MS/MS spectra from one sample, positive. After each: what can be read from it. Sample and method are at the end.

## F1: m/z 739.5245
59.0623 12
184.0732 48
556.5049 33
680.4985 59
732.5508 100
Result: Ion formula probably C37H76N2O10P+. RT = 6.2 min.
Fragment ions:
- 184.0732 C5H15NO4P+

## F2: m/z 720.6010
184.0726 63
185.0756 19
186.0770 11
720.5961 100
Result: Ranked ion formulas (unconfirmed): C39H83N3O6P+ 0.14. RT = 6.3 min

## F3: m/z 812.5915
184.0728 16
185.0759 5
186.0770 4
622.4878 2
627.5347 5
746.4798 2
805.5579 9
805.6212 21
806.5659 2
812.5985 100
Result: Ion formula probably C47H84NNaO6P+. Another ion of the same compound would help confirm this. RT = 6.4 min

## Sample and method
Organism: Mus musculus
Treatment: maternal Mediterranean diet plus BPA
Material: plasma
Time: 10 months
Data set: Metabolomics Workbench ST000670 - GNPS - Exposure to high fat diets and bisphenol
